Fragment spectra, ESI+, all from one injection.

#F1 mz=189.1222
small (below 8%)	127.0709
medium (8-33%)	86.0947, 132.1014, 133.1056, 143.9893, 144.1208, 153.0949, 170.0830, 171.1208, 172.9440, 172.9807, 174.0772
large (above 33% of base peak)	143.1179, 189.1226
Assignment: C8H17N2O3+; most likely C8H16N2O3 as [M+H]+. No structure assigned. It comes off at 0.8 min.

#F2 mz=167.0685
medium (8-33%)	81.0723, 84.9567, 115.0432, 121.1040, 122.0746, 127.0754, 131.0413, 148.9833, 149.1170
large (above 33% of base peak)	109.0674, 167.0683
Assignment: Ion formula probably C7H12NaO3+. This ion alone may not settle the call. It comes off at 0.9 min.

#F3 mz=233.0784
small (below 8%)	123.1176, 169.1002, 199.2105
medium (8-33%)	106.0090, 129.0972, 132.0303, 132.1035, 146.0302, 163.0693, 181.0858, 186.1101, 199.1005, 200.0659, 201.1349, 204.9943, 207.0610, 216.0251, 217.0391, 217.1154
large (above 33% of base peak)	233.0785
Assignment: Ion formula probably C11H14NaO4+. This ion alone may not settle the call. Some main peaks are unassigned, so the spectrum may be mixed. It comes off at 0.9 min.

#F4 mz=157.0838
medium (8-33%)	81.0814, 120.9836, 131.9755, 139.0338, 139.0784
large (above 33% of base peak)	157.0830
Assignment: Ion formula probably C6H14NaO3+. This scan alone may not settle the call. It comes off at 0.9 min.

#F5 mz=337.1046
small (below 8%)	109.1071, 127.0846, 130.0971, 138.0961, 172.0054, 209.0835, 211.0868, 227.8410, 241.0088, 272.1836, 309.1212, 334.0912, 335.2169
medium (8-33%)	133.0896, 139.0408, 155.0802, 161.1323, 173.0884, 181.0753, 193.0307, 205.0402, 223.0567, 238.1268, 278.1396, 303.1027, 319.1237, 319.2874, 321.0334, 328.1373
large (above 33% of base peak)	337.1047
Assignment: Ion formula probably C18H18NaO5+. This ion alone may not settle the call. It comes off at 1.0 min.

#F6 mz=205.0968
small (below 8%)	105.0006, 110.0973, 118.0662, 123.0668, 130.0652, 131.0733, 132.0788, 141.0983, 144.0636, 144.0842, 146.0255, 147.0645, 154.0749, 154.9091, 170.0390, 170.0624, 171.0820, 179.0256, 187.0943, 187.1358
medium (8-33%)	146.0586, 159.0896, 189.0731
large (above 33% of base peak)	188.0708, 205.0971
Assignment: Likely Tryptophan, NC(Cc1c[nH]c2ccccc12)C(=O)O (C11H12N2O2, [M+H]+). Class: Indoles and derivatives. It comes off at 1.1 min.
Possible structures for C11H12N2O2 [M+H]+ (probability): Tryptophan, NC(Cc1c[nH]c2ccccc12)C(=O)O (0.80) | none of these (0.20)
Assigned peaks: m/z 205.0971 C11H13N2O2+ (precursor) | m/z 188.0708 C11H10NO2+ loss of NH3 | m/z 146.0586 C9H8NO+ loss of C2H5NO | m/z 130.0652 C9H8N+ indolylmethyl (quinolinium)

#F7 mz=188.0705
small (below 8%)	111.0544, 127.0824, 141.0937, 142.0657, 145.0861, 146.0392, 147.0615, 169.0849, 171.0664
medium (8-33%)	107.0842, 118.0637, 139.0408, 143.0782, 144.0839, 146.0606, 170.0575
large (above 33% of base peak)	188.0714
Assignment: Composition C11H10NO2+; not identified further. It comes off at 1.1 min.

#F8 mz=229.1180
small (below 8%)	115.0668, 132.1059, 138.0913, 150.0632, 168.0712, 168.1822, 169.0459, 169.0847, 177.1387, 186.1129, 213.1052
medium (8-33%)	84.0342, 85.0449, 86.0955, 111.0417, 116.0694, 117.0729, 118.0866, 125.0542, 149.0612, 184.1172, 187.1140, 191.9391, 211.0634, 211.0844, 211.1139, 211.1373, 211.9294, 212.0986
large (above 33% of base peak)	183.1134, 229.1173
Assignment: C10H17N2O4+; most likely C10H16N2O4 as [M+H]+. No structure assigned. It comes off at 1.2 min.
Possible structures for C10H16N2O4 [M+H]+ (probability): Pyroglutamylvaline, CC(C)C(NC(=O)C1CCC(=O)N1)C(=O)O (0.31) | none of these (0.69)
Assigned peaks: m/z 229.1173 C10H17N2O4+ (precursor) | m/z 186.1129 C9H16NO3+ loss of HNCO | m/z 183.1134 C9H15N2O2+ loss of CH2O2 | m/z 169.0847 C9H13O3+ loss of CH4N2O | m/z 149.0612 C9H9O2+ loss of CH8N2O2 | m/z 138.0913 C8H12NO+ loss of C2H5NO3 | m/z 125.0542 C2H9N2O4+ loss of C8H8 | m/z 118.0866 C5H12NO2+ loss of C5H5NO2 | m/z 116.0694 C5H10NO2+ loss of C5H7NO2 | m/z 86.0955 C5H12N+ loss of C5H5NO4

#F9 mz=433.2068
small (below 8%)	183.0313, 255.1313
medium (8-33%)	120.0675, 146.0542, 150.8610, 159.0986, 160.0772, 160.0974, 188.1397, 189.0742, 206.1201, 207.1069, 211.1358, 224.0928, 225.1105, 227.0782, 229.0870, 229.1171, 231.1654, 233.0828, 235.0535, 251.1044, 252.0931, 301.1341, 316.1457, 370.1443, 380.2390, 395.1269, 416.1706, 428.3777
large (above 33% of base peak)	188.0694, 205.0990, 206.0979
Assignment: C21H29N4O6+; most likely C21H28N4O6 as [M+H]+. No structure assigned. This scan alone may not settle the call. It comes off at 1.2 min.
Assigned peaks: m/z 370.1443 C19H20N3O5+ loss of C2H9NO | m/z 316.1457 C20H18N3O+ loss of CH11NO5 | m/z 301.1341 C20H17N2O+ loss of CH12N2O5 | m/z 229.0870 C14H13O3+ | m/z 227.0782 C8H11N4O4+ | m/z 224.0928 C11H14NO4+ | m/z 207.1069 C6H15N4O4+ | m/z 206.1201 C12H16NO2+ | m/z 206.0979 C15H12N+ | m/z 188.1397 C8H18N3O2+ | m/z 160.0974 C7H14NO3+ | m/z 160.0772 C10H10NO+ | m/z 146.0542 C4H8N3O3+

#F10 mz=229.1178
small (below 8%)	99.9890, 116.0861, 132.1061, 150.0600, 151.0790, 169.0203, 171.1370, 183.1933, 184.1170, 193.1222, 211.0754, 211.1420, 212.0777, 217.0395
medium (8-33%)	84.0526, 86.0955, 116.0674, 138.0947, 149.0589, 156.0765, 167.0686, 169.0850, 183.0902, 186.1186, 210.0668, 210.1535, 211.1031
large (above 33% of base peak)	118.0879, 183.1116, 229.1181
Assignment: C10H17N2O4+; most likely C10H16N2O4 as [M+H]+. No structure assigned. It comes off at 1.2 min.
Possible structures for C10H16N2O4 [M+H]+ (probability): Pyroglutamylvaline, CC(C)C(NC(=O)C1CCC(=O)N1)C(=O)O (0.21) | none of these (0.79)
Assigned peaks: m/z 229.1181 C10H17N2O4+ (precursor) | m/z 183.1116 C9H15N2O2+ loss of CH2O2 | m/z 169.0850 C9H13O3+ loss of CH4N2O | m/z 167.0686 C9H11O3+ loss of CH6N2O | m/z 149.0589 C9H9O2+ loss of CH8N2O2 | m/z 118.0879 C5H12NO2+ loss of C5H5NO2 | m/z 86.0955 C5H12N+ loss of C5H5NO4

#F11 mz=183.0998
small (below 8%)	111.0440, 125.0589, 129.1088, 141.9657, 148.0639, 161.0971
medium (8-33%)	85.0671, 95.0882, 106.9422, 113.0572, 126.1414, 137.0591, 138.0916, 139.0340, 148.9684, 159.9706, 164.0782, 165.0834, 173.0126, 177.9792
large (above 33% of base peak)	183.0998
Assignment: Ion formula probably C10H15O3+. This scan alone may not settle the call. It comes off at 1.2 min.

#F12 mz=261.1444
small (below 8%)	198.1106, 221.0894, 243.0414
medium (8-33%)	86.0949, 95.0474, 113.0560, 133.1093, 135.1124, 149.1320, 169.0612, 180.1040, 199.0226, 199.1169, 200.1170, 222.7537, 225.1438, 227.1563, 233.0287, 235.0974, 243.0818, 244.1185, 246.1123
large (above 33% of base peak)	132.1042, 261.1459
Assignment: Ion formula probably C11H21N2O5+. This scan alone may not settle the call. It comes off at 1.2 min.

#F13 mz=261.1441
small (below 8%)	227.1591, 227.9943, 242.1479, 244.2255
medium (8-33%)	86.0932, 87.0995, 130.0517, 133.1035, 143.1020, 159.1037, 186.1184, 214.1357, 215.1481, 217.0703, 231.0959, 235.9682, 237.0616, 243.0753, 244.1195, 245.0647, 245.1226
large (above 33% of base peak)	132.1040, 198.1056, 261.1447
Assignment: Composition C11H21N2O5+; not identified further. This scan alone may not settle the call. Some main peaks are unassigned, so the spectrum may be mixed. It comes off at 1.3 min.

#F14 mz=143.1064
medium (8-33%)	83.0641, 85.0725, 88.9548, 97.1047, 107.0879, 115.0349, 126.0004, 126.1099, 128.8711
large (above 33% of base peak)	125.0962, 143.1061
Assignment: C8H15O2+; most likely C8H14O2 as [M+H]+. No structure assigned. It comes off at 1.3 min.

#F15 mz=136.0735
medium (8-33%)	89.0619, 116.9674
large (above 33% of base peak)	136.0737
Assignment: Ion formula probably C6H11NNaO+. This scan alone may not settle the call. It comes off at 1.3 min.

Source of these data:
Organism: Homo sapiens
Instrument: maXis
Method: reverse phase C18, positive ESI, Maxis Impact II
Material: skin swab, chest
Clinical group: healthy
Time: Week 8
Dataset: Lululemon clothes study
